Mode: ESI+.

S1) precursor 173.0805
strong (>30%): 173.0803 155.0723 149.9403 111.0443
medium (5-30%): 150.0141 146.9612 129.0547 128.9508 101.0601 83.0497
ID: Tentative composition C8H13O4+. tR 1.1 min.

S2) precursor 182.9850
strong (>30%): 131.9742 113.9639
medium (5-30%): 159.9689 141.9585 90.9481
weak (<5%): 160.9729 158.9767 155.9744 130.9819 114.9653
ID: Reads as inorganic or metal-containing ion. tR 0.9 min.

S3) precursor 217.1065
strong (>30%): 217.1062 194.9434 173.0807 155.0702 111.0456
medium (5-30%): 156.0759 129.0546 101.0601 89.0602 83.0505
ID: Tentatively Lactone G (AA-DEG), O=C1CCCCC(=O)OCCOCCO1 (C10H16O5, [M+H]+). This scan alone may not settle the call. tR 1.0 min.
Chance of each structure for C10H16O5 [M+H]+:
- Lactone G (AA-DEG), O=C1CCCCC(=O)OCCOCCO1 (0.58)
- not listed (0.42)
Peak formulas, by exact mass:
- 89.0602 C4H9O2+
- 101.0601 C5H9O2+
- 129.0546 C6H9O3+
- 173.0807 C8H13O4+
- 217.1062 C10H17O5+ (precursor)

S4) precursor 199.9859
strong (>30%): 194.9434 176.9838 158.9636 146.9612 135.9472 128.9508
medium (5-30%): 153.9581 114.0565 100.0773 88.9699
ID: Reads as inorganic or metal-containing ion. tR 1.0 min.

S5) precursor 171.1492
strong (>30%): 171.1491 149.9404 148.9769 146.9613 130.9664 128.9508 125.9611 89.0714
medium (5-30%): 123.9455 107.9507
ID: Tentative composition C9H19N2O+. This scan alone may not settle the call. Much of the strong signal is not assigned to this ion. tR 1.0 min.

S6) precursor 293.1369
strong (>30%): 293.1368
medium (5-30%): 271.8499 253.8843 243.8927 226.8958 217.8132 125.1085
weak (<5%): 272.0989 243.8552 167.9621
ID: Tentative composition C15H18N4NaO+. This ion alone may not settle the call. tR 1.0 min.

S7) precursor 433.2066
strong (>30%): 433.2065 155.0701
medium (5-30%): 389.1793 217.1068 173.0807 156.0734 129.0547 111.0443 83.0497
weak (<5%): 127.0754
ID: Tentatively 1,4,7,14,17,20-hexaoxacyclohexacosane-8,13,21,26-tetrone, O=C1CCCCC(=O)OCCOCCOC(=O)CCCCC(=O)OCCOCCO1 (C20H32O10, [M+H]+). Likely class: Carboxylic acids and derivatives. tR 1.1 min.
Chance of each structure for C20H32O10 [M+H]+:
- 1,4,7,14,17,20-hexaoxacyclohexacosane-8,13,21,26-tetrone, O=C1CCCCC(=O)OCCOCCOC(=O)CCCCC(=O)OCCOCCO1 (0.67)
- not listed (0.33)
Peak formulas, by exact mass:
- 83.0497 C5H7O+
- 111.0443 C6H7O2+
- 127.0754 C7H11O2+
- 129.0547 C6H9O3+
- 173.0807 C8H13O4+
- 217.1068 C10H17O5+
- 389.1793 C18H29O9+
- 433.2065 C20H33O10+ (precursor)

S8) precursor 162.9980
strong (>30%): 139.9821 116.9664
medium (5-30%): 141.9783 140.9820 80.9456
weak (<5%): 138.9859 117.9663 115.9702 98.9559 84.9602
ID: Reads as inorganic or metal-containing ion. tR 1.1 min.

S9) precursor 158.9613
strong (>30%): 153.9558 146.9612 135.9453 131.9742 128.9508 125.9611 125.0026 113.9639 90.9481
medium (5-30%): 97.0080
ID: Reads as inorganic or metal-containing ion. tR 1.1 min.

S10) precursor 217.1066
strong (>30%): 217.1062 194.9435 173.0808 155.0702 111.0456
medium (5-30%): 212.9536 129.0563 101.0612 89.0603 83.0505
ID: The ion is C10H17O5+. This scan alone may not settle the call. tR 1.1 min.

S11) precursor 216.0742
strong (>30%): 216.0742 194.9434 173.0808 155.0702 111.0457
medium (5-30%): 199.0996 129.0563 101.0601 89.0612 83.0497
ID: The ion is C9H11N3NaO2+. This ion alone may not settle the call. tR 1.1 min.

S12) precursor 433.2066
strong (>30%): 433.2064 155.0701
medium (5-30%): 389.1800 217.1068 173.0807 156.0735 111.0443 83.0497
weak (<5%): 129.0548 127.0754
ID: Tentatively 1,4,7,14,17,20-hexaoxacyclohexacosane-8,13,21,26-tetrone, O=C1CCCCC(=O)OCCOCCOC(=O)CCCCC(=O)OCCOCCO1 (C20H32O10, [M+H]+). Likely class: Carboxylic acids and derivatives. tR 1.0 min.
Chance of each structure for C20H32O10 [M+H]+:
- 1,4,7,14,17,20-hexaoxacyclohexacosane-8,13,21,26-tetrone, O=C1CCCCC(=O)OCCOCCOC(=O)CCCCC(=O)OCCOCCO1 (0.67)
- not listed (0.33)
Peak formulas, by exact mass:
- 83.0497 C5H7O+
- 111.0443 C6H7O2+
- 127.0754 C7H11O2+
- 129.0548 C6H9O3+
- 173.0807 C8H13O4+
- 217.1068 C10H17O5+
- 389.1800 C18H29O9+
- 433.2064 C20H33O10+ (precursor)

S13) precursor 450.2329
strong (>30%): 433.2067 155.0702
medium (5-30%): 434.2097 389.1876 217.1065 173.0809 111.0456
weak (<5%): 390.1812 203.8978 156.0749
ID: [M+NH4]+ of C20H32O10, probably 1,4,7,14,17,20-hexaoxacyclohexacosane-8,13,21,26-tetrone, O=C1CCCCC(=O)OCCOCCOC(=O)CCCCC(=O)OCCOCCO1. Likely class: Carboxylic acids and derivatives. tR 1.0 min.
Chance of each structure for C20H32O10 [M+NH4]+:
- 1,4,7,14,17,20-hexaoxacyclohexacosane-8,13,21,26-tetrone, O=C1CCCCC(=O)OCCOCCOC(=O)CCCCC(=O)OCCOCCO1 (0.73)
- not listed (0.27)
Peak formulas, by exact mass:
- 173.0809 C8H13O4+
- 217.1065 C10H17O5+
- 433.2067 C20H33O10+

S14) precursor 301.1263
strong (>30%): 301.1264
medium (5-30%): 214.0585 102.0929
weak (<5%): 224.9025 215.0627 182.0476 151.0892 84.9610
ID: Ion C13H18N4NaO3+, likely [M+Na]+ of C13H18N4O3; structure open. This ion alone may not settle the call. tR 1.0 min.
Peak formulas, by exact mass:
- 214.0585 C9H9N3NaO2+
- 301.1264 C13H18N4NaO3+ (precursor)

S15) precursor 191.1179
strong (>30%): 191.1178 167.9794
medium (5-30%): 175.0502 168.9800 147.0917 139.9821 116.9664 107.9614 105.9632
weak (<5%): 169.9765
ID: Tentative composition C11H15N2O+. This scan alone may not settle the call. tR 1.0 min.

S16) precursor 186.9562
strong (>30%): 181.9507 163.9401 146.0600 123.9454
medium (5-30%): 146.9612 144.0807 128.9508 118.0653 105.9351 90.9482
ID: Reads as inorganic or metal-containing ion. tR 1.1 min.

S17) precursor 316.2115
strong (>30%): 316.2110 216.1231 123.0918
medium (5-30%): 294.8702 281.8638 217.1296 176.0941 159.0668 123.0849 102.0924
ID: Ion C16H30NO5+, likely [M+H]+ of C16H29NO5; structure open. tR 1.0 min.
Chance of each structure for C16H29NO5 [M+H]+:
- COC(=O)CCC(=O)OCCN1C(C)(C)CC(O)CC1(C)C (0.46)
- C=C(CC(=O)OC)OOCCN1C(C)(C)CC(O)CC1(C)C (0.17)
- not listed (0.37)
Peak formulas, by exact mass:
- 102.0924 C5H12NO+
- 216.1231 C10H18NO4+
- 316.2110 C16H30NO5+ (precursor)

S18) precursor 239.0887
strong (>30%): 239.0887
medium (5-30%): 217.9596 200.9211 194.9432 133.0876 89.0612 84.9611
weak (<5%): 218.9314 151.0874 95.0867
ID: Tentative composition C10H16NaO5+. This ion alone may not settle the call. tR 1.1 min.

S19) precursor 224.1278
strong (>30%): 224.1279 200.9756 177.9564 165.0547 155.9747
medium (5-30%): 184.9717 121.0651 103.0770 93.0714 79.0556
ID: Tentative composition C12H18NO3+. This scan alone may not settle the call. tR 1.0 min.

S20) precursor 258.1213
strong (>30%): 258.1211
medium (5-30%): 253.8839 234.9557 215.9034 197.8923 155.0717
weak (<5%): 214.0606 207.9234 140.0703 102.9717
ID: The ion is C12H17N3NaO2+. This ion alone may not settle the call. tR 1.1 min.

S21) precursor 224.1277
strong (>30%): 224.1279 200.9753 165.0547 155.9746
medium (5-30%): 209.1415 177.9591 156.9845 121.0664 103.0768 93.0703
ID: Tentative composition C12H18NO3+. This scan alone may not settle the call. tR 1.1 min.

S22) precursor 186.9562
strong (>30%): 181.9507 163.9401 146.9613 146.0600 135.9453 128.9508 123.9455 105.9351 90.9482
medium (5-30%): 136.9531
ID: Reads as inorganic or metal-containing ion. tR 1.0 min.

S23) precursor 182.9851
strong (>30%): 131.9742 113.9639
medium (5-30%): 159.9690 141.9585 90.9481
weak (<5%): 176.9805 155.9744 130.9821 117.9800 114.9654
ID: Reads as inorganic or metal-containing ion. tR 1.1 min.

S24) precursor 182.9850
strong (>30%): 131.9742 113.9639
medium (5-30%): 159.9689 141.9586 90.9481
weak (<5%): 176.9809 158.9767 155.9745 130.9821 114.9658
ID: Reads as inorganic or metal-containing ion. tR 1.0 min.

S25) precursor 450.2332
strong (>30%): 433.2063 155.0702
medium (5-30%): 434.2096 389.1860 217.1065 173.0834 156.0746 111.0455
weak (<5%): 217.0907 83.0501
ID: [M+NH4]+ of C20H32O10, probably 1,4,7,14,17,20-hexaoxacyclohexacosane-8,13,21,26-tetrone, O=C1CCCCC(=O)OCCOCCOC(=O)CCCCC(=O)OCCOCCO1. Likely class: Carboxylic acids and derivatives. tR 1.1 min.
Chance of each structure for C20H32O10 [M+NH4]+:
- 1,4,7,14,17,20-hexaoxacyclohexacosane-8,13,21,26-tetrone, O=C1CCCCC(=O)OCCOCCOC(=O)CCCCC(=O)OCCOCCO1 (0.73)
- not listed (0.27)
Peak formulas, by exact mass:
- 173.0834 C11H11NO+•
- 217.1065 C10H17O5+
- 433.2063 C20H33O10+

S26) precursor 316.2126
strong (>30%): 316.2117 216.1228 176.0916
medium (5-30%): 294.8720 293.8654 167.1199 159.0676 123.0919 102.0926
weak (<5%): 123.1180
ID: Tentatively COC(=O)CCC(=O)OCCN1C(C)(C)CC(O)CC1(C)C (C16H29NO5, [M+H]+). tR 1.1 min.
Chance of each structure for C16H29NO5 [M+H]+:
- COC(=O)CCC(=O)OCCN1C(C)(C)CC(O)CC1(C)C (0.61)
- C=C(CC(=O)OC)OOCCN1C(C)(C)CC(O)CC1(C)C (0.06)
- COC(=O)CCC(=O)OCCN1C(C)(C)CCC(O)C1(C)C (0.03)
- not listed (0.30)
Peak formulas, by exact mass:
- 102.0926 C5H12NO+
- 123.1180 C9H15+
- 159.0676 C10H9NO+•
- 176.0916 C7H14NO4+
- 216.1228 C10H18NO4+
- 316.2117 C16H30NO5+ (precursor)

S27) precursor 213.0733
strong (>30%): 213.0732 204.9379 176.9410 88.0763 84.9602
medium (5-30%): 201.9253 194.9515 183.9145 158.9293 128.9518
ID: Tentative composition C8H14NaO5+. This scan alone may not settle the call. Much of the strong signal is not assigned to this ion. tR 1.1 min.

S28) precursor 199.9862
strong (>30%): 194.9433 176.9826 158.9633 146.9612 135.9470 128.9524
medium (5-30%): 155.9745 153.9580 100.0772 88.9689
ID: Reads as inorganic or metal-containing ion. tR 1.1 min.

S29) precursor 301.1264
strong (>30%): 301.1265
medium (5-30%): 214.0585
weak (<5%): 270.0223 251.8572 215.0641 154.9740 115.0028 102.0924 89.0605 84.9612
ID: Ion C13H18N4NaO3+, likely [M+Na]+ of C13H18N4O3; structure open. This ion alone may not settle the call. tR 1.1 min.
Peak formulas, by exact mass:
- 102.0924 C5H12NO+
- 214.0585 C9H9N3NaO2+
- 301.1265 C13H18N4NaO3+ (precursor)

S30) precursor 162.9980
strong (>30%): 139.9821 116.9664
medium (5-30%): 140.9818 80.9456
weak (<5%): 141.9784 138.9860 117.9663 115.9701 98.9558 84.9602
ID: Reads as inorganic or metal-containing ion. tR 1.0 min.

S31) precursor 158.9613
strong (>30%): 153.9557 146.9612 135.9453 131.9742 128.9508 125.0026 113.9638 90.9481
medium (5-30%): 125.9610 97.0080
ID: Reads as inorganic or metal-containing ion. tR 1.0 min.

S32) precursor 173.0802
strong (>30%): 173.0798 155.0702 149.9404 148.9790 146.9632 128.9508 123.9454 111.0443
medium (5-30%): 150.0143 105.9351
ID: Tentative composition C8H13O4+. Much of the strong signal is not assigned to this ion. tR 1.0 min.

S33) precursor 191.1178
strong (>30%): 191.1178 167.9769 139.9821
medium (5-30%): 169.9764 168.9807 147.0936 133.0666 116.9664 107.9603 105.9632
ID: Tentative composition C11H15N2O+. This scan alone may not settle the call. Much of the strong signal is not assigned to this ion. tR 1.1 min.

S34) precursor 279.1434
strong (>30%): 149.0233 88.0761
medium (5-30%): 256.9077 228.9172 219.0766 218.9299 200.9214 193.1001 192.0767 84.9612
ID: Ion C13H19N4O3+, likely [M+H]+ of C13H18N4O3; structure open. tR 1.0 min.
Peak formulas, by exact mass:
- 88.0761 C4H10NO+
- 149.0233 C8H5O3+
- 192.0767 C9H10N3O2+
- 219.0766 C11H11N2O3+

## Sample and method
Organism: Homo sapiens
MS platform: Q Exactive
Study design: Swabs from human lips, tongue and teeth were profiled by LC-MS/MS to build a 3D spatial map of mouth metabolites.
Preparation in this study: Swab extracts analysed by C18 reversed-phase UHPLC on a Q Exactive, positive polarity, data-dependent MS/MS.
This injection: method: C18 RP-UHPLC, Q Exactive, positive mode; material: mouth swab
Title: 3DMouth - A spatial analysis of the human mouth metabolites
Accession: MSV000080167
